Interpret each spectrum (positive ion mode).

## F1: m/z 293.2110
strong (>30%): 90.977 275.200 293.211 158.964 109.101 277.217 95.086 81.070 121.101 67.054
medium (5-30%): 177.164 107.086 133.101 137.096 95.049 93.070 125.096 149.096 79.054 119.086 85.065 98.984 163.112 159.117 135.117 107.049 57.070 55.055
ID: Ion formula C18H29O3+; adduct and structure open. Observed at 271 s.
Peak formulas, by exact mass: m/z 55.055 C4H7+ | m/z 57.070 C4H9+ | m/z 67.054 C5H7+ | m/z 79.054 C6H7+ | m/z 81.070 C6H9+ | m/z 85.065 C5H9O+ | m/z 93.070 C7H9+ | m/z 95.049 C6H7O+ | m/z 95.086 C7H11+ | m/z 107.049 C7H7O+ | m/z 107.086 C8H11+ | m/z 109.101 C8H13+ | m/z 119.086 C9H11+ | m/z 121.101 C9H13+ | m/z 125.096 C8H13O+ | m/z 133.101 C10H13+ | m/z 135.117 C10H15+ | m/z 137.096 C9H13O+ | m/z 149.096 C10H13O+ | m/z 159.117 C12H15+ | m/z 163.112 C11H15O+ | m/z 177.164 C13H21+ | m/z 275.200 C18H27O2+ (loss of H2O) | m/z 293.211 precursor

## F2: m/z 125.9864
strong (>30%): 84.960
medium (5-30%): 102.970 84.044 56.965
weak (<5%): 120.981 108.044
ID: Likely calcium adduct ion: CaC3H4NO2+. Observed at 272 s.

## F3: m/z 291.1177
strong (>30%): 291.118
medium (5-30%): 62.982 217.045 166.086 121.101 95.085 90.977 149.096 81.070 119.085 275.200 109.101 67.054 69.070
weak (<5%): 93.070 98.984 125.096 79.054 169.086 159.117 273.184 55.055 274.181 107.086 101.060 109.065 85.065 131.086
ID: Small ions: 159.117 C12H15+, 149.096 C10H13O+, 131.086 C10H11+, 125.096 C8H13O+, 121.101 C9H13+, 119.085 C9H11+, 109.101 C8H13+, 109.065 C7H9O+, 107.086 C8H11+, 101.060 C5H9O2+, 95.085 C7H11+, 93.070 C7H9+, 85.065 C5H9O+, 81.070 C6H9+, 79.054 C6H7+, 69.070 C5H9+, 67.054 C5H7+, 55.055 C4H7+. Formula: undetermined. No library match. Observed at 272 s.

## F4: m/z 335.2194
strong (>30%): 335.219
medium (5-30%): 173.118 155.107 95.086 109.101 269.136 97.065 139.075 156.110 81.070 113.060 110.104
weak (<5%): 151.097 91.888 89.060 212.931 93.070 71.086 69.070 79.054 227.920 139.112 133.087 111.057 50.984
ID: Tentative composition C18H32NaO4+. This scan alone may not settle the call. Observed at 272 s.
Peak formulas, by exact mass: m/z 50.984 CNaO+ | m/z 69.070 C5H9+ | m/z 71.086 C5H11+ | m/z 79.054 C6H7+ | m/z 81.070 C6H9+ | m/z 93.070 C7H9+ | m/z 95.086 C7H11+ | m/z 97.065 C6H9O+ | m/z 109.101 C8H13+ | m/z 113.060 C6H9O2+ | m/z 139.075 C8H11O2+ | m/z 139.112 C9H15O+ | m/z 151.097 C6H15O4+ | m/z 155.107 C9H15O2+ | m/z 173.118 C9H17O3+ | m/z 335.219 precursor

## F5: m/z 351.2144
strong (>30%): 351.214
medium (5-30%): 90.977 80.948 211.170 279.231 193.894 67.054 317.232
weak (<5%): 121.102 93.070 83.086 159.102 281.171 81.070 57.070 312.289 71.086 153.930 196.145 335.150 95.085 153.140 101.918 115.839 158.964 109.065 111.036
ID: Tentative composition C18H32NaO5+. This scan alone may not settle the call. Observed at 273 s.

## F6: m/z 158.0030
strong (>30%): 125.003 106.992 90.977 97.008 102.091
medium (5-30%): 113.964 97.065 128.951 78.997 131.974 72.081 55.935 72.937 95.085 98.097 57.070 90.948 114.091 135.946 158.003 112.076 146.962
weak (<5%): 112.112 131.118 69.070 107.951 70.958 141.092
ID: Formula: undetermined. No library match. Observed at 274 s.

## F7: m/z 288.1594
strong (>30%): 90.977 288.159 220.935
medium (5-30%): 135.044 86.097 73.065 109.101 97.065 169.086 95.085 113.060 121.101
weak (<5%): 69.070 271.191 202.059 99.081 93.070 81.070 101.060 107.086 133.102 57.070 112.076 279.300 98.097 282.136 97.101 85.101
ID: Ion formula C17H22NO3+; adduct and structure open. Much of the strong signal is not assigned to this ion. Observed at 274 s.

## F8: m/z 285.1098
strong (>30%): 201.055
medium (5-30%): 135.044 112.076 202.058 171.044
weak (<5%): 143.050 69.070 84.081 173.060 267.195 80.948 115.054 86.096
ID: Small ions: 112.076 C6H10NO+. Candidate ion formulas, none certain: C15H18NaO4+ (70% of fragment height). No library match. Observed at 274 s.

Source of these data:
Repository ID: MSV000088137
